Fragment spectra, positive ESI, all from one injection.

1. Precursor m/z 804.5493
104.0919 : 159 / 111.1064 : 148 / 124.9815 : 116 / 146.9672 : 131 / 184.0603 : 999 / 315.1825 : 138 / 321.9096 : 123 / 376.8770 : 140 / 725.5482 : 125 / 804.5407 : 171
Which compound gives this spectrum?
Tentatively the lipid PC 36:4 (C44H80NO8P, [M+Na]+). This ion alone may not settle the call. It comes off at 478 s.

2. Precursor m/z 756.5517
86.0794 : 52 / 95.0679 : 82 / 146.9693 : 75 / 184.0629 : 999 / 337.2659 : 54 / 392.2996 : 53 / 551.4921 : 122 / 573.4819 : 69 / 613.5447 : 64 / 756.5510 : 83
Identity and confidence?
Tentative composition C42H79NO8P+. Some main peaks are unassigned, so the spectrum may be mixed. It comes off at 481 s.

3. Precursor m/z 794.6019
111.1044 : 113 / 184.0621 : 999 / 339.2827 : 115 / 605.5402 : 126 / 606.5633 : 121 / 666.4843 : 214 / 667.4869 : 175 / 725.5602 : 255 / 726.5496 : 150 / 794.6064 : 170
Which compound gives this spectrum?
Tentative composition C46H85NO7P+. A better scan would help confirm this. It comes off at 488 s.

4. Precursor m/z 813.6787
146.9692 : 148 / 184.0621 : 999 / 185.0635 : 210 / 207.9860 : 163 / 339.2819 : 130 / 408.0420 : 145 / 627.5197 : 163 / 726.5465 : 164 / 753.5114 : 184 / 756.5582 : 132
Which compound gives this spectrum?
Composition C47H94N2O6P+; not identified further. A better scan would help confirm this. It comes off at 494 s.

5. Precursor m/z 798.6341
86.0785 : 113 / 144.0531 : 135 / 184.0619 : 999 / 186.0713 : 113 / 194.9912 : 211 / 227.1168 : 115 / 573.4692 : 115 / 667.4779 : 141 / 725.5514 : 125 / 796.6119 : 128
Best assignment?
Tentative composition C46H89NO7P+. A better scan would help confirm this. It comes off at 505 s.

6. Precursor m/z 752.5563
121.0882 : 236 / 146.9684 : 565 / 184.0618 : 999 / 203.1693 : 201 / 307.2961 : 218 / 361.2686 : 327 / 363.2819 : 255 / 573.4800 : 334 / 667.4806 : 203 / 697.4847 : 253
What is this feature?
Tentative composition C43H79NO7P+. A better scan would help confirm this. It comes off at 507 s.

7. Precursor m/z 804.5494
86.0748 : 133 / 124.9171 : 122 / 146.9680 : 234 / 184.0617 : 999 / 185.0699 : 130 / 361.2746 : 128 <C23H37O3+> / 388.2892 : 141 / 606.5612 : 128 / 621.4782 : 249 / 804.5483 : 249 <C46H79NO8P+ (precursor)>
Annotation?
Tentatively the lipid PC 38:6;O (C46H80NO9P, [M+H-H2O]+). A better scan would help confirm this. It comes off at 507 s.

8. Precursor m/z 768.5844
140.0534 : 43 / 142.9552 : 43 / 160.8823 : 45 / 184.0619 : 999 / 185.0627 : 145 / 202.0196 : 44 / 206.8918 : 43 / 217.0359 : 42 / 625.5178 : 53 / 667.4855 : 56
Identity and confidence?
Tentative composition C44H83NO7P+. A better scan would help confirm this. It comes off at 513 s.

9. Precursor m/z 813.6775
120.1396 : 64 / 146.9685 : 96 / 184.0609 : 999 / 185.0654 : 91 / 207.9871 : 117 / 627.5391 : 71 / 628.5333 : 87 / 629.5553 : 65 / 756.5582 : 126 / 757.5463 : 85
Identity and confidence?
Tentative composition C47H94N2O6P+. A better scan would help confirm this. It comes off at 519 s.

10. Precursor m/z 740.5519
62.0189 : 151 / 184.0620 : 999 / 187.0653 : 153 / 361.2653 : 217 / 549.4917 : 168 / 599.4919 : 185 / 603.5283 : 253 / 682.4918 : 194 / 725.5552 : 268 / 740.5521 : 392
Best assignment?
Tentative composition C42H79NO7P+. A better scan would help confirm this. It comes off at 520 s.

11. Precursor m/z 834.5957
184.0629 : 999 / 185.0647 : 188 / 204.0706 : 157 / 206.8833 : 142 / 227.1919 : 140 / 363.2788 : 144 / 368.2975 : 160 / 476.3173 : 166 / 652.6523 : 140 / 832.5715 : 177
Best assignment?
Tentative composition C48H85NO8P+. A better scan would help confirm this. It comes off at 526 s.

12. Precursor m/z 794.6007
86.0804 : 103 / 146.9650 : 289 / 184.0616 : 999 / 603.5329 : 108 <C39H71O4+> / 605.5447 : 149 / 606.5484 : 180 <C38H72NO4+> / 655.5615 : 113 / 667.4758 : 122 / 725.5591 : 135 / 794.5986 : 143 <C46H85NO7P+ (precursor)>
What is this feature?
Tentative composition C46H85NO7P+. A better scan would help confirm this. It comes off at 530 s.

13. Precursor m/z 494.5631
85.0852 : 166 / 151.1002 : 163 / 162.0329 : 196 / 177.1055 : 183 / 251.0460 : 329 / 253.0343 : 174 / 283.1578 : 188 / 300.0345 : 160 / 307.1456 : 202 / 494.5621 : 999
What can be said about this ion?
Tentative composition C34H72N+. A better scan would help confirm this. Some main peaks are unassigned, so the spectrum may be mixed. It comes off at 533 s.

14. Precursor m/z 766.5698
146.9650 : 153 / 184.0612 : 999 / 185.0671 : 140 / 186.0654 : 156 / 265.2425 : 80 / 563.5363 : 75 <C37H71O3+> / 577.5142 : 64 / 629.5490 : 65 <C41H73O4+> / 707.4915 : 232 / 766.5654 : 97 <C44H81NO7P+ (precursor)>
What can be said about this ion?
Tentative composition C44H81NO7P+. A better scan would help confirm this. It comes off at 535 s.

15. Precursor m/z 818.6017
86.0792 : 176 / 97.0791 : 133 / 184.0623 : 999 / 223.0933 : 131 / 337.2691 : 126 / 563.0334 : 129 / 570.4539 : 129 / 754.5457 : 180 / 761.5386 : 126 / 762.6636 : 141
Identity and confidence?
Tentative composition C48H85NO7P+. A better scan would help confirm this. Some main peaks are unassigned, so the spectrum may be mixed. It comes off at 538 s.

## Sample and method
Acquired on: maXis
Method: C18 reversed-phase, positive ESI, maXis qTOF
Run type: blank
Title: Cross Sectional CF Sputum Samples
